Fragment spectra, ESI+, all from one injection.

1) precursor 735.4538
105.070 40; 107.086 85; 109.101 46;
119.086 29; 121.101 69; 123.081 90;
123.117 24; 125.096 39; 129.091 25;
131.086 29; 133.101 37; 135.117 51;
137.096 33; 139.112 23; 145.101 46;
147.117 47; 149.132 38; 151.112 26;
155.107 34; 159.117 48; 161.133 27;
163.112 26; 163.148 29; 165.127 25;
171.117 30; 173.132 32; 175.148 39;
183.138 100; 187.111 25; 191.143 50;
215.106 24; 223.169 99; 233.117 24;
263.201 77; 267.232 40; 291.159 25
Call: Low-mass fragments fit 171.117 C13H15+, 161.133 C12H17+, 149.132 C11H17+, 145.101 C11H13+, 135.117 C10H15+, 133.101 C10H13+, 131.086 C10H11+, 125.096 C8H13O+, 123.117 C9H15+, 123.081 C8H11O+, 121.101 C9H13+, 119.086 C9H11+, 109.101 C8H13+, 107.086 C8H11+, 105.070 C8H9+. Formula: undetermined. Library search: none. Observed at 17.6 min.

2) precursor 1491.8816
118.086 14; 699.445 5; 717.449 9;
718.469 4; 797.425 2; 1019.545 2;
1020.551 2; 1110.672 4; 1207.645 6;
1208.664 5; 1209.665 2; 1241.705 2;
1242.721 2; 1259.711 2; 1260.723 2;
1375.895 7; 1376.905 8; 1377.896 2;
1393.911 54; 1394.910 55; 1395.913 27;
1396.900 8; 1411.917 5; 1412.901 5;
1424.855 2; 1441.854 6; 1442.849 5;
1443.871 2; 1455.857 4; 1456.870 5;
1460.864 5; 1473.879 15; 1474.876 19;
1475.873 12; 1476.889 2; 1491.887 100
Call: Mass differences fit H2O to 1473.879, H3PO4 to 1393.911. Low-mass fragments fit 118.086 C5H12NO2+. Formula: undetermined. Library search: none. Observed at 17.6 min.

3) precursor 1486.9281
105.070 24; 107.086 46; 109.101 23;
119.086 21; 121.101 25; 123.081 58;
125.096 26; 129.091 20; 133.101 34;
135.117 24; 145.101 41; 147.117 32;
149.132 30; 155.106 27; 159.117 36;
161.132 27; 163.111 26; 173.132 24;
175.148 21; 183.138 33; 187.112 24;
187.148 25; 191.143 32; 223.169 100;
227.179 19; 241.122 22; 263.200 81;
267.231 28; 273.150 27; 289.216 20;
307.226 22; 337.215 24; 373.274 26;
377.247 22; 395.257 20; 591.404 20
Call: Low-mass fragments fit 173.132 C13H17+, 159.117 C12H15+, 147.117 C11H15+, 135.117 C10H15+, 133.101 C10H13+, 121.101 C9H13+, 119.086 C9H11+, 109.101 C8H13+, 107.086 C8H11+, 105.070 C8H9+. Formula: undetermined. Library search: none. Observed at 17.8 min.

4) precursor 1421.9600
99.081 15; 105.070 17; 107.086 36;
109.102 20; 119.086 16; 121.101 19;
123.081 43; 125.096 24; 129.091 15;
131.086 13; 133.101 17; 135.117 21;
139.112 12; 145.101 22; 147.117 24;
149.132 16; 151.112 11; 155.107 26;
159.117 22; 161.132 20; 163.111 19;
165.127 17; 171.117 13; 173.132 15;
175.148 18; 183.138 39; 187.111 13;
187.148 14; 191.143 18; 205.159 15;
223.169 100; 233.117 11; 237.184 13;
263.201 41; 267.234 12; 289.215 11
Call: Low-mass fragments fit 173.132 C13H17+, 171.117 C13H15+, 147.117 C11H15+, 145.101 C11H13+, 135.117 C10H15+, 133.101 C10H13+, 131.086 C10H11+, 129.091 C7H13O2+, 121.101 C9H13+, 119.086 C9H11+, 109.102 C8H13+, 107.086 C8H11+, 105.070 C8H9+, 99.081 C6H11O+. Formula: undetermined. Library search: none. Observed at 18.1 min.

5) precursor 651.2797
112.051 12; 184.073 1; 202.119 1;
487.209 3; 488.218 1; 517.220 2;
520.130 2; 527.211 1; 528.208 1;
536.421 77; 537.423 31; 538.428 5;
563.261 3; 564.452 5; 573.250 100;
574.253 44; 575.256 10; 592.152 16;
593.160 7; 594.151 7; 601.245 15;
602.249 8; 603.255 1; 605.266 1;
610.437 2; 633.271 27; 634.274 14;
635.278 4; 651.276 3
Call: Mass differences fit H2O to 633.271. Low-mass fragments fit 112.051 C4H6N3O+. Formula: undetermined. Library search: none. Observed at 18.1 min.

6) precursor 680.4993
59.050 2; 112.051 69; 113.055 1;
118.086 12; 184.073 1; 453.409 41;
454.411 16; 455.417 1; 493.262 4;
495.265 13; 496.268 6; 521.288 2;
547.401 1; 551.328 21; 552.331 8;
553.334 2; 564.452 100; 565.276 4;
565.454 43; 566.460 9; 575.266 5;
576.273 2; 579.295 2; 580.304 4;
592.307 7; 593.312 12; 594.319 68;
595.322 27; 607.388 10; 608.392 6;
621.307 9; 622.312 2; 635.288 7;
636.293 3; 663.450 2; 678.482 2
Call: Low-mass fragments fit 118.086 C5H12NO2+, 112.051 C4H6N3O+. Formula: undetermined. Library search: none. Observed at 18.1 min.

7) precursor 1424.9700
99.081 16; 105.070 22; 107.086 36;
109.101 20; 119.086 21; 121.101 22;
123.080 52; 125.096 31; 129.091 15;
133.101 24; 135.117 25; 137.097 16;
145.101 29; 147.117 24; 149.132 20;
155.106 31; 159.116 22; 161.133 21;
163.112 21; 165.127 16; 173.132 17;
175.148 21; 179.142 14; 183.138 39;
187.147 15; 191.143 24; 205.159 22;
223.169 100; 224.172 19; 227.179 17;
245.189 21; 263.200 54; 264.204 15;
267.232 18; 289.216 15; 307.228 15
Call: Best ion formula, uncertain: C78H138NO21+. Another ion of the same compound would help confirm this. Estimated probability 0.80. Observed at 18.2 min.
Assigned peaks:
  99.081 = C6H11O+
  105.070 = C8H9+
  107.086 = C8H11+
  109.101 = C8H13+
  119.086 = C9H11+
  121.101 = C9H13+
  123.080 = C8H11O+
  125.096 = C8H13O+
  129.091 = C7H13O2+
  133.101 = C10H13+
  135.117 = C10H15+
  137.097 = C9H13O+
  145.101 = C11H13+
  147.117 = C11H15+
  149.132 = C11H17+
  161.133 = C12H17+
  163.112 = C11H15O+
  165.127 = C11H17O+
  183.138 = C11H19O2+
  205.159 = C14H21O+
  267.232 = C17H31O2+
  307.228 = C19H31O3+

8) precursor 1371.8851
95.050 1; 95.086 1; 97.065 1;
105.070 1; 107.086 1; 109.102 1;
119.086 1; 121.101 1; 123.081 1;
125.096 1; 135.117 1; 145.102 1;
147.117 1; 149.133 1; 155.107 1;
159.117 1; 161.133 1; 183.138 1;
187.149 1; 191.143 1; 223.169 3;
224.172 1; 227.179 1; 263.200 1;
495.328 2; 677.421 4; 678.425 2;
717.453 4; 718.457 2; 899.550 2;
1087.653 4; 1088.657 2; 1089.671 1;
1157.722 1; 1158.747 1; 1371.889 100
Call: Low-mass fragments fit 161.133 C12H17+, 159.117 C12H15+, 149.133 C11H17+, 147.117 C11H15+, 145.102 C11H13+, 135.117 C10H15+, 123.081 C8H11O+, 121.101 C9H13+, 119.086 C9H11+, 109.102 C8H13+, 107.086 C8H11+, 105.070 C8H9+, 97.065 C6H9O+, 95.086 C7H11+, 95.050 C6H7O+. Formula: undetermined. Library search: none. Observed at 18.2 min.

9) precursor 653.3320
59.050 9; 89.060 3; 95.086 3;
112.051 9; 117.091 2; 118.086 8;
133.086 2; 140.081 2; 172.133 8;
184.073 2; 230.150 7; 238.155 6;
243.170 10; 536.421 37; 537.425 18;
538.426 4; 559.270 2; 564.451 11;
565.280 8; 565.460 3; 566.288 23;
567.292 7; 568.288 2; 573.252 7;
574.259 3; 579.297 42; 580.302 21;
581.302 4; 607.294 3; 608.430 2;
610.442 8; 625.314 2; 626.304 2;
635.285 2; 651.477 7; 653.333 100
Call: Low-mass fragments fit 118.086 C5H12NO2+, 112.051 C4H6N3O+, 95.086 C7H11+, 89.060 C4H9O2+, 59.050 C3H7O+. Formula: undetermined. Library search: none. Observed at 18.3 min.

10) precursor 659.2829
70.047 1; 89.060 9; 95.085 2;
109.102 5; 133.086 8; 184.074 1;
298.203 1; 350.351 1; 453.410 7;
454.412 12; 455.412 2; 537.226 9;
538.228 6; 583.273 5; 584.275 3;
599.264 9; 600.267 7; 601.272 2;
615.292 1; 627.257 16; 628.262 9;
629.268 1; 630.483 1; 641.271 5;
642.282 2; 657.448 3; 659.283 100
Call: Best ion formula, uncertain: C36H44NaO10+. Estimated probability 0.84. Observed at 18.3 min.
Assigned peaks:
  95.085 = C7H11+
  109.102 = C8H13+
  537.226 = C32H34NaO6+
  583.273 = C36H39O7+ loss of H5NaO3
  584.275 = C34H41NaO7+•
  599.264 = C34H40NaO8+ loss of C2H4O2
  627.257 = C35H40NaO9+ loss of CH4O
  642.282 = C36H43NaO9+•
  659.283 = C36H44NaO10+ precursor

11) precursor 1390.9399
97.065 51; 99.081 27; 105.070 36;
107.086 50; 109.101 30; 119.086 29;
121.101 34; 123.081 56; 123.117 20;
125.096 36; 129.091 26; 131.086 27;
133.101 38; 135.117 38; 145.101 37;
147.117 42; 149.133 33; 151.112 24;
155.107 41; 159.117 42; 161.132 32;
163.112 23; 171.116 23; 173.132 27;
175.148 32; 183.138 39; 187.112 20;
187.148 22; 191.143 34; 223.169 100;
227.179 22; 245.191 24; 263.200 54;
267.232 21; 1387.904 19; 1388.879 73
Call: Ion C78H133O20+, likely [M+H]+ of C78H132O20; structure open. The selected precursor is its M+1 isotope peak. Estimated probability 0.75. Observed at 18.4 min.

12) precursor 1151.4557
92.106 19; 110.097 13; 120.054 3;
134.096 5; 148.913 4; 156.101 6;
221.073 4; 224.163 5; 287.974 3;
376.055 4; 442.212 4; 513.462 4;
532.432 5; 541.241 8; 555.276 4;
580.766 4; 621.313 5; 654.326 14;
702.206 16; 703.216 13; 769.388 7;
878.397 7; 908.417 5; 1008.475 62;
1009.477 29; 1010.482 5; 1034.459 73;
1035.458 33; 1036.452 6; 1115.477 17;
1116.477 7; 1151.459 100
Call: Likely Hormaomycin, CC=CC1CC2C(=O)OC(C)C(NC(=O)C(CC3CC3[N+](=O)[O-])NC(=O)c3ccc(Cl)n3O)C(=O)NC(C(C)c3ccccc3)C(=O)NC(CC3CC3[N+](=O)[O-])C(=O)NC(C(C)c3ccccc3)C(=O)NC(C(C)CC)C(=O)N2C1 or a close isomer (C55H69ClN10O14, [M+Na]+). Class: Peptidomimetics. Estimated probability 0.75. Observed at 18.4 min.
Assigned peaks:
  110.097 = C7H12N+
  120.054 = C4H7N3Na+
  134.096 = C9H12N+
  1151.459 = C55H69ClN10NaO14+ precursor
Possible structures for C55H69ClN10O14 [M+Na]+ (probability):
  Hormaomycin, CC=CC1CC2C(=O)OC(C)C(NC(=O)C(CC3CC3[N+](=O)[O-])NC(=O)c3ccc(Cl)n3O)C(=O)NC(C(C)c3ccccc3)C(=O)NC(CC3CC3[N+](=O)[O-])C(=O)NC(C(C)c3ccccc3)C(=O)NC(C(C)CC)C(=O)N2C1: 43%
  CC=CC1CC2C(=O)N(C(=O)C(CC3CC3[N+](=O)[O-])NC(=O)c3ccc(Cl)n3O)C(C(C)O)C(=O)NC(C(C)c3ccccc3)C(=O)NC(CC3CC3[N+](=O)[O-])C(=O)NC(C(C)c3ccccc3)C(=O)NC(C(C)CC)C(=O)N2C1: 5%
  something else: 52%

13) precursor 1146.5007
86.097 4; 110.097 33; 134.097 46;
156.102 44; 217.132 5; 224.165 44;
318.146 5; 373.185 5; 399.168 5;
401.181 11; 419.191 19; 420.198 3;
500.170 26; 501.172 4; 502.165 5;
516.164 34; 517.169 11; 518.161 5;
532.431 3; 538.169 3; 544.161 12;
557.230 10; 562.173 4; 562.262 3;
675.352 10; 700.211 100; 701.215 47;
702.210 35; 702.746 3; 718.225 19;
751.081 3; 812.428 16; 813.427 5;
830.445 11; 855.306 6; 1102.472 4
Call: Tentatively Hormaomycin, CC=CC1CC2C(=O)OC(C)C(NC(=O)C(CC3CC3[N+](=O)[O-])NC(=O)c3ccc(Cl)n3O)C(=O)NC(C(C)c3ccccc3)C(=O)NC(CC3CC3[N+](=O)[O-])C(=O)NC(C(C)c3ccccc3)C(=O)NC(C(C)CC)C(=O)N2C1 or a related isomer (C55H69ClN10O14, [M+NH4]+). Class: Peptidomimetics. Estimated probability 0.52. Observed at 18.4 min.
Assigned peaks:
  86.097 = C5H12N+
  110.097 = C7H12N+
  134.097 = C9H12N+
  156.102 = C8H14NO2+
Possible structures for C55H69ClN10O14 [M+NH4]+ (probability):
  Hormaomycin, CC=CC1CC2C(=O)OC(C)C(NC(=O)C(CC3CC3[N+](=O)[O-])NC(=O)c3ccc(Cl)n3O)C(=O)NC(C(C)c3ccccc3)C(=O)NC(CC3CC3[N+](=O)[O-])C(=O)NC(C(C)c3ccccc3)C(=O)NC(C(C)CC)C(=O)N2C1: 52%
  CC=CC1CC2C(=O)N(C(=O)C(CC3CC3[N+](=O)[O-])NC(=O)c3ccc(Cl)n3O)C(C(C)O)C(=O)NC(C(C)c3ccccc3)C(=O)NC(CC3CC3[N+](=O)[O-])C(=O)NC(C(C)c3ccccc3)C(=O)NC(C(C)CC)C(=O)N2C1: 17%
  something else: 31%

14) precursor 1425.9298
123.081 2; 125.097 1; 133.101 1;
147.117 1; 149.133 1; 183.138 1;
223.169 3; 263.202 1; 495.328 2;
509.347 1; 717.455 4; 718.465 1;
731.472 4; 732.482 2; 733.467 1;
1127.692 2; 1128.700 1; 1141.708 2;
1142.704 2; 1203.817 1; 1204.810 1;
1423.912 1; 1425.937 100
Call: Low-mass fragments fit 149.133 C11H17+, 147.117 C11H15+, 133.101 C10H13+, 125.097 C8H13O+, 123.081 C8H11O+. Formula: undetermined. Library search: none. Observed at 18.4 min.

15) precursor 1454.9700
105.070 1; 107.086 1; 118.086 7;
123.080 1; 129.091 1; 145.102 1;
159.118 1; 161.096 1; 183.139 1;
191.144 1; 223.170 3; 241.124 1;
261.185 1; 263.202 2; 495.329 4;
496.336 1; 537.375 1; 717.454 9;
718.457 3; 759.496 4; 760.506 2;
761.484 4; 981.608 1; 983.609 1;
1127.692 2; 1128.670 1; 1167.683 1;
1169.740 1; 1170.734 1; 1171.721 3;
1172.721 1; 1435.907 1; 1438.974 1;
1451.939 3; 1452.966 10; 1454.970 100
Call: Low-mass fragments fit 159.118 C12H15+, 145.102 C11H13+, 129.091 C7H13O2+, 118.086 C5H12NO2+, 107.086 C8H11+, 105.070 C8H9+. Formula: undetermined. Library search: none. Observed at 18.5 min.

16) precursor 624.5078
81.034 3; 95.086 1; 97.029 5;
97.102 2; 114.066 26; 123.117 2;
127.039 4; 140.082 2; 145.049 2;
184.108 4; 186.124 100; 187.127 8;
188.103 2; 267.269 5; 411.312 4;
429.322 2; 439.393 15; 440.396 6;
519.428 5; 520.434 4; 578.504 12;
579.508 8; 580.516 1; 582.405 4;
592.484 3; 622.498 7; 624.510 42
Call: Mass differences fit CH2O2 to 578.504. Low-mass fragments fit 114.066 C4H8N3O+. Formula: undetermined. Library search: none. Observed at 18.5 min.

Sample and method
Organism: Theonella swinhoei
Acquired on: Q Exactive
Preparation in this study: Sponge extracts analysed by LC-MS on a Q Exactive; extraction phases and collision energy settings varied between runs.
Material: sponge tissue
Project: Theonella swinhoei (white chemotype)
